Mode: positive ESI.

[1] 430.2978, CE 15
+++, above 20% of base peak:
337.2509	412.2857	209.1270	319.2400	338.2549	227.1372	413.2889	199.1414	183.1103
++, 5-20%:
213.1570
[M+H-2H2O]+ of C26H43NO6; a weak lead is glycocholic acid, CC(CCC(=O)NCC(=O)O)C1CCC2C3C(O)CC4CC(O)CCC4(C)C3CC(O)C12C or something close to it. Much of the strong signal is not assigned to this ion. RT = 1.9 min

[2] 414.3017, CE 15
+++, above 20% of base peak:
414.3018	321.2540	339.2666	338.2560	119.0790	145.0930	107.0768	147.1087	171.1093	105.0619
Best ion formula, uncertain: C26H40NO3+. This ion alone may not settle the call. Much of the strong signal is not assigned to this ion. RT = 1.9 min

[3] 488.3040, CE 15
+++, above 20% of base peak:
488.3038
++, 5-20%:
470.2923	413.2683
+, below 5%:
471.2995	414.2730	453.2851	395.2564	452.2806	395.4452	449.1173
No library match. Formula: undetermined. Losses from the precursor: H2O to 470.2923, 2 H2O to 452.2806, C2H5NO2 to 413.2683. RT = 2.0 min

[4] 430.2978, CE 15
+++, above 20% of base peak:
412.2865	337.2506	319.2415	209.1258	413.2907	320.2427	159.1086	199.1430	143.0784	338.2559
[M+H-2H2O]+ of C26H43NO6; a weak lead is glycocholic acid, CC(CCC(=O)NCC(=O)O)C1CCC2C3C(O)CC4CC(O)CCC4(C)C3CC(O)C12C or something close to it. Much of the strong signal is not assigned to this ion. RT = 1.8 min

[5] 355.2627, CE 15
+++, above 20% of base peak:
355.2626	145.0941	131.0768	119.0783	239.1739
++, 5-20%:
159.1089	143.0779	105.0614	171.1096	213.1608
Best ion formula, uncertain: C24H35O2+. This ion alone may not settle the call. Much of the strong signal is not assigned to this ion. RT = 1.9 min

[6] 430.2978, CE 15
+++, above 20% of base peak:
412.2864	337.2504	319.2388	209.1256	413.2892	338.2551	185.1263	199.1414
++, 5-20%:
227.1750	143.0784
[M+H-2H2O]+ of C26H43NO6; a weak lead is glycocholic acid, CC(CCC(=O)NCC(=O)O)C1CCC2C3C(O)CC4CC(O)CCC4(C)C3CC(O)C12C or something close to it. Much of the strong signal is not assigned to this ion. RT = 1.9 min

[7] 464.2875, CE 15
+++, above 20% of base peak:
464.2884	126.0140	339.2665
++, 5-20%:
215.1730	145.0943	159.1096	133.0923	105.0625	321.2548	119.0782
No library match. Formula: undetermined. RT = 1.8 min

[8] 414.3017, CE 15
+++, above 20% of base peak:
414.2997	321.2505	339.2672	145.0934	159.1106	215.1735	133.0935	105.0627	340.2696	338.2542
Best ion formula, uncertain: C26H40NO3+. This ion alone may not settle the call. Much of the strong signal is not assigned to this ion. RT = 1.9 min

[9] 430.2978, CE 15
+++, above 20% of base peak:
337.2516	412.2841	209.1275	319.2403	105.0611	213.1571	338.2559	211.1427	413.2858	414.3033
[M+H-2H2O]+ of C26H43NO6; a weak lead is glycocholic acid, CC(CCC(=O)NCC(=O)O)C1CCC2C3C(O)CC4CC(O)CCC4(C)C3CC(O)C12C or something close to it. Much of the strong signal is not assigned to this ion. RT = 1.8 min

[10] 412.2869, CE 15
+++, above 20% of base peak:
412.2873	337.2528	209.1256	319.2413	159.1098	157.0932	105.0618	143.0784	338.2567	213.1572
Best ion formula, uncertain: C26H38NO3+. This ion alone may not settle the call. Much of the strong signal is not assigned to this ion. RT = 2.0 min

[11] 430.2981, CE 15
+++, above 20% of base peak:
412.2862 [C26H38NO3+ (H2O lost)]	337.2504 [C24H33O+ (C2H7NO3 lost)]	319.2391 [C24H31+]	209.1269	413.2904	338.2560
++, 5-20%:
227.1386	171.1095	320.2450	119.0777
[M+H-2H2O]+ of C26H43NO6; a weak lead is glycocholic acid, CC(CCC(=O)NCC(=O)O)C1CCC2C3C(O)CC4CC(O)CCC4(C)C3CC(O)C12C or something close to it. (p = 0.65). RT = 1.9 min.
Possible structures for C26H43NO6 [M+H-2H2O]+ (probability): glycocholic acid, CC(CCC(=O)NCC(=O)O)C1CCC2C3C(O)CC4CC(O)CCC4(C)C3CC(O)C12C: 0.13 | not listed: 0.87

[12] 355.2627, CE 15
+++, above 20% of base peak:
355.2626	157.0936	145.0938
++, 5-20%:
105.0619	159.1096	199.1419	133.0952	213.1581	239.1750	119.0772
Best ion formula, uncertain: C24H35O2+. This ion alone may not settle the call. Much of the strong signal is not assigned to this ion. RT = 1.9 min

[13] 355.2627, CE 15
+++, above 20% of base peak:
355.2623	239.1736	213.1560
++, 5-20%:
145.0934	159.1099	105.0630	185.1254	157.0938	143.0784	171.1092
Best ion formula, uncertain: C24H35O2+. This ion alone may not settle the call. Much of the strong signal is not assigned to this ion. RT = 1.9 min

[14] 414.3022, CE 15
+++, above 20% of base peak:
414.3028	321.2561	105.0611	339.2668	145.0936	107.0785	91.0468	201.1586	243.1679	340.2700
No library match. Formula: undetermined. Losses from the precursor: C2H5NO2 to 339.2668. RT = 1.8 min

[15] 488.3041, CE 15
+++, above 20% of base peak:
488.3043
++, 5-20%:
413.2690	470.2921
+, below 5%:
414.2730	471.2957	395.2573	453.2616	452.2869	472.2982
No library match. Tentative formulas, best first: C28H42NO6+ (score 0.56, explains 95%). If right, neutral C28H41NO6, [M+H]+. If C28H42NO6+: peaks explained: 470.2921 C28H40NO5+, 453.2616 C28H37O5+, 413.2690 C26H37O4+, 395.2573 C26H35O3+. Losses from the precursor: H2O to 470.2921, C2H5NO2 to 413.2690. RT = 1.9 min

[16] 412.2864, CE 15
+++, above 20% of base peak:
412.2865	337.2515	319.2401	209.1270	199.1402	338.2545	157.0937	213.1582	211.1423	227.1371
Best ion formula, uncertain: C26H38NO3+. This ion alone may not settle the call. Much of the strong signal is not assigned to this ion. RT = 1.9 min

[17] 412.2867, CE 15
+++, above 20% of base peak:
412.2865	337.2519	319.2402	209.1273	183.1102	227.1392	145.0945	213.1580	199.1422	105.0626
Best ion formula, uncertain: C26H38NO3+. This ion alone may not settle the call. Much of the strong signal is not assigned to this ion. RT = 2.0 min

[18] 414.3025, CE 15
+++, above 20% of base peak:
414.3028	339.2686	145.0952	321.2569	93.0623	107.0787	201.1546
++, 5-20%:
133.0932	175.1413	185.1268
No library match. Formula: undetermined. Losses from the precursor: C2H5NO2 to 339.2686. RT = 1.8 min

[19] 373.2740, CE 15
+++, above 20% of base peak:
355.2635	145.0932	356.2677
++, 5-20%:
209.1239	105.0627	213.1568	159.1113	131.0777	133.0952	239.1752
Best ion formula, uncertain: C24H37O3+. Much of the strong signal is not assigned to this ion. RT = 1.8 min

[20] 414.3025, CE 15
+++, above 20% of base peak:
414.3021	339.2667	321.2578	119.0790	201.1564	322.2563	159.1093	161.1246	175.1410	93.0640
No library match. Formula: undetermined. Losses from the precursor: C2H5NO2 to 339.2667. RT = 1.8 min

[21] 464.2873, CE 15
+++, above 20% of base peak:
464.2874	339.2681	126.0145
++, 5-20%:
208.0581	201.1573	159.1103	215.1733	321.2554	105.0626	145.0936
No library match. Formula: undetermined. RT = 1.9 min

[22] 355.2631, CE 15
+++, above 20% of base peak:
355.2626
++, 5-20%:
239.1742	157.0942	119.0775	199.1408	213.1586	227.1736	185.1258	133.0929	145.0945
Best ion formula, uncertain: C24H35O2+. This ion alone may not settle the call. Much of the strong signal is not assigned to this ion. RT = 1.9 min

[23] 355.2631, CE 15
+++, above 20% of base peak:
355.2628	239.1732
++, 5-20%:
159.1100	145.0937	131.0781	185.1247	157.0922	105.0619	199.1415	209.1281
Best ion formula, uncertain: C24H35O2+. This ion alone may not settle the call. Much of the strong signal is not assigned to this ion. RT = 1.8 min

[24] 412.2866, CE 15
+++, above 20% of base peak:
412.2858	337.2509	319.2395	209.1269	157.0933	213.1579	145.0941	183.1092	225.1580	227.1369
Best ion formula, uncertain: C26H38NO3+. This ion alone may not settle the call. Much of the strong signal is not assigned to this ion. RT = 1.9 min

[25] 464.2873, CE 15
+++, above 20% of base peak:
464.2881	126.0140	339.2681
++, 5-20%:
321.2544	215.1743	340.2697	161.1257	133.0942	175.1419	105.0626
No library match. Formula: undetermined. RT = 1.9 min

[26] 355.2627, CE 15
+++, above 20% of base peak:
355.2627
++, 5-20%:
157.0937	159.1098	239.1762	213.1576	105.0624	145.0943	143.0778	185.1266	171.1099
Best ion formula, uncertain: C24H35O2+. This ion alone may not settle the call. RT = 1.9 min

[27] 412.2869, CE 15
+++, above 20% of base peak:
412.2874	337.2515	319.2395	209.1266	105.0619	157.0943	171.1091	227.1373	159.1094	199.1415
Best ion formula, uncertain: C26H38NO3+. This ion alone may not settle the call. Much of the strong signal is not assigned to this ion. RT = 1.9 min

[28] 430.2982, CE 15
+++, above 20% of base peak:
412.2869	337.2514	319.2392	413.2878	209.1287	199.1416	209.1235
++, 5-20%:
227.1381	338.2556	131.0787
[M+H-2H2O]+ of C26H43NO6; a weak lead is glycocholic acid, CC(CCC(=O)NCC(=O)O)C1CCC2C3C(O)CC4CC(O)CCC4(C)C3CC(O)C12C or something close to it. Much of the strong signal is not assigned to this ion. RT = 2.0 min

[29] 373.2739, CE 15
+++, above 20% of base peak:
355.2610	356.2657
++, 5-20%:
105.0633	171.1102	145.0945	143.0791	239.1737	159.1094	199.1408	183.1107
Ion formula C24H37O3+; adduct and structure open. Much of the strong signal is not assigned to this ion. RT = 1.8 min

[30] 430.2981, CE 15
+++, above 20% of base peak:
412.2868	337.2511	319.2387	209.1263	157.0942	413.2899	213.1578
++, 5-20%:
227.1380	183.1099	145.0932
[M+H-2H2O]+ of C26H43NO6; a weak lead is glycocholic acid, CC(CCC(=O)NCC(=O)O)C1CCC2C3C(O)CC4CC(O)CCC4(C)C3CC(O)C12C or something close to it. Much of the strong signal is not assigned to this ion. RT = 1.9 min

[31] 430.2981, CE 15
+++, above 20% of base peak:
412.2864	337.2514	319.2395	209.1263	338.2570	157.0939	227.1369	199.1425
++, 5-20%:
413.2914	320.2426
[M+H-2H2O]+ of C26H43NO6; a weak lead is glycocholic acid, CC(CCC(=O)NCC(=O)O)C1CCC2C3C(O)CC4CC(O)CCC4(C)C3CC(O)C12C or something close to it. RT = 2.0 min

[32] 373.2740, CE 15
+++, above 20% of base peak:
355.2621 [C24H35O2+ (H2O lost)]	356.2670
++, 5-20%:
119.0776	159.1095	199.1404	171.1105	213.1559	201.1559	143.0763	145.0936
Best ion formula, uncertain: C24H37O3+. (p = 0.87). RT = 1.8 min

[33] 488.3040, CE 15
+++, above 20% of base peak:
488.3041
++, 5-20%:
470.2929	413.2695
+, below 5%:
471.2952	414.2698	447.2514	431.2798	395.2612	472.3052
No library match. Tentative formulas, best first: C25H46NO6S+ (score 0.60, explains 93%); C28H42NO6+ (score 0.37, explains 93%). If right, neutral C25H45NO6S, [M+H]+. If C25H46NO6S+: main product ions: 470.2929 C25H44NO5S+, 431.2798 C23H43O5S+, 414.2698 C22H40NO4S+, 413.2695 C23H41O4S+, 395.2612 C23H39O3S+. Losses from the precursor: H2O to 470.2929, C2H5NO2 to 413.2695. RT = 1.9 min

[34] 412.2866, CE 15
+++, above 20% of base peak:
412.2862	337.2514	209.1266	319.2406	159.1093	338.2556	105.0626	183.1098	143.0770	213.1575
Best ion formula, uncertain: C26H38NO3+. This ion alone may not settle the call. Much of the strong signal is not assigned to this ion. RT = 1.9 min

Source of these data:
MS platform: Waters SYNAPT G2-S
